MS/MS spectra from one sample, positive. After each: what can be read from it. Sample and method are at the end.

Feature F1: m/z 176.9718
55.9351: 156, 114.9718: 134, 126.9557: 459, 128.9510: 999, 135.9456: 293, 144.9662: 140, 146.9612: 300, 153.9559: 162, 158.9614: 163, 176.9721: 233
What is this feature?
Reads as inorganic or metal-containing ion. Estimated probability 0.80. Eluted at 601 s.

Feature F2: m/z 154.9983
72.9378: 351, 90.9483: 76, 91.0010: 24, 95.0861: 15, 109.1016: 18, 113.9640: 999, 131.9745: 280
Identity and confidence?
Reads as inorganic or metal-containing ion. Estimated probability 0.80. Eluted at 601 s.

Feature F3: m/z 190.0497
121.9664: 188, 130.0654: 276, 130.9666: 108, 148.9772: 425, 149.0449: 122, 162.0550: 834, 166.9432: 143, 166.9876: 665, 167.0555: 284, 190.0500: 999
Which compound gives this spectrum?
Ion C10H8NO3+, likely [M+H]+ of C10H7NO3; structure open. Eluted at 602 s.

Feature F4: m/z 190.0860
55.0186: 70 = C3H3O+, 121.9665: 96, 130.0654: 999 = C9H8N+ loss of C2H4O2, 130.9665: 54, 148.9771: 227, 162.0551: 330 = C9H8NO2+ loss of C2H4, 166.9876: 257, 167.0555: 104, 172.0757: 269 = C11H10NO+ loss of H2O, 190.0864: 234 = C11H12NO2+ (precursor)
What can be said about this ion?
Tentatively Indole-3-propionic acid, O=C(O)CCc1c[nH]c2ccccc12 or a related isomer (C11H11NO2, [M+H]+). Class: Indoles and derivatives. Estimated probability 0.56. Eluted at 604 s.
Possible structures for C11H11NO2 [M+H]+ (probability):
Indole-3-propionic acid, O=C(O)CCc1c[nH]c2ccccc12 0.35
not listed 0.65

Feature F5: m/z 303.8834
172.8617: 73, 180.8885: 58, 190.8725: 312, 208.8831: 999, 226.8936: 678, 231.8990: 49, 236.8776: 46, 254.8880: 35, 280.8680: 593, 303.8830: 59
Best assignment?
Reads as inorganic or metal-containing ion. Estimated probability 0.80. Eluted at 606 s.

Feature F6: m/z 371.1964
280.8137: 18, 307.1440: 67 = C19H19N2O2+ loss of C2H8O2, 312.1462: 55, 322.1676: 107 = C20H22N2O2+•, 325.1547: 258 = C19H21N2O3+ loss of C2H6O, 340.1782: 295 = C20H24N2O3+•, 341.1490: 28, 341.1859: 73 = C20H25N2O3+ loss of CH2O, 356.1731: 39 = C20H24N2O4+•, 371.1967: 999 = C21H27N2O4+ (precursor)
Annotation?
Ion C21H27N2O4+, likely [M+H]+ of C21H26N2O4; structure open. Estimated probability 0.90. Eluted at 607 s.
Possible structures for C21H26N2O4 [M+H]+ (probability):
Humantenirine, CC=C1CNC2CC3(C(=O)N(OC)c4cc(OC)ccc43)C3CC1C2CO3 0.10
CON1C(=O)C2(c3ccccc31)C1CC3C(CO1)C1C2C3(C(C)O)CN1C 0.06
CC=C1CN(C)C2CC3(C(=O)N(OC)c4cc(O)ccc43)C3CC1C2CO3 0.04
not listed 0.80

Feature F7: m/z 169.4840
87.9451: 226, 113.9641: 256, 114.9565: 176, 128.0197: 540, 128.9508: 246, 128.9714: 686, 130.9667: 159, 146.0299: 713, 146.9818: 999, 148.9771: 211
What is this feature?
No confident formula. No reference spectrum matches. Eluted at 609 s.

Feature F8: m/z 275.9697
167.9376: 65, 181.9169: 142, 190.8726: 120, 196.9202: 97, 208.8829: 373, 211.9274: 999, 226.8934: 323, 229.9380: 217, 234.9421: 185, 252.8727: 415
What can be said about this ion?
Reads as inorganic or metal-containing ion. Estimated probability 0.80. Eluted at 609 s.

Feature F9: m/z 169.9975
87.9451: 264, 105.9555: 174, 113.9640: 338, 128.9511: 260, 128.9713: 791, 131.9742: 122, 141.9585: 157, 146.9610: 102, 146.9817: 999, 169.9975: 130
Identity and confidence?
Reads as inorganic or metal-containing ion. Estimated probability 0.80. Eluted at 610 s.

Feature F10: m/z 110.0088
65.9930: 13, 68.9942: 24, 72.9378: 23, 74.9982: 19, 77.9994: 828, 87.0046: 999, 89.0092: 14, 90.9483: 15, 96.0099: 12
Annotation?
Likely magnesium adduct ion: MgC3H4NO2+. Estimated probability 0.76. Eluted at 610 s.

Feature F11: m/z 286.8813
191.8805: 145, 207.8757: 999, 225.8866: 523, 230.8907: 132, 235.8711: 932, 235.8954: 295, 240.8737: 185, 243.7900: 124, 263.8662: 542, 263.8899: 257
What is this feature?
Reads as inorganic or metal-containing ion. Estimated probability 0.80. Eluted at 611 s.

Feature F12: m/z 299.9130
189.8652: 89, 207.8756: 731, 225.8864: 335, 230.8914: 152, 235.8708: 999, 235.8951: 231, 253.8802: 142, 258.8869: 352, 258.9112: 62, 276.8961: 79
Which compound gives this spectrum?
Reads as inorganic or metal-containing ion. Estimated probability 0.80. Eluted at 613 s.

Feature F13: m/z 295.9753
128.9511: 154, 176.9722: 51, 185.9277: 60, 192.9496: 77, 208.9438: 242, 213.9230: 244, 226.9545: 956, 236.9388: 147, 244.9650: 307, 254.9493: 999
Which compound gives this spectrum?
Reads as inorganic or metal-containing ion. Estimated probability 0.80. Eluted at 616 s.

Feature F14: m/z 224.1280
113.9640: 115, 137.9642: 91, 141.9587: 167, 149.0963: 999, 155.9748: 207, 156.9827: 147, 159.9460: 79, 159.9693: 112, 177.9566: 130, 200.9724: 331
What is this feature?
Ion formula C12H18NO3+; adduct and structure open. Much of the strong signal is not assigned to this ion. Eluted at 616 s.

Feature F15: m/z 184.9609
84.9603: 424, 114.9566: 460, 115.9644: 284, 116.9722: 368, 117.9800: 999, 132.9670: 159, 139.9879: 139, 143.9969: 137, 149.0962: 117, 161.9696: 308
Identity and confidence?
Reads as inorganic or metal-containing ion. Estimated probability 0.80. Eluted at 619 s.

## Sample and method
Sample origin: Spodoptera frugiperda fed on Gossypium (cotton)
Instrument: Q Exactive
Preparation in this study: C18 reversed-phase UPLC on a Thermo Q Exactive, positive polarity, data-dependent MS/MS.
Method: C18 reversed phase UPLC, positive mode, Q Exactive
Material: larval midgut content
Data set: Massive Cotton pos gutcontent faeces
MassIVE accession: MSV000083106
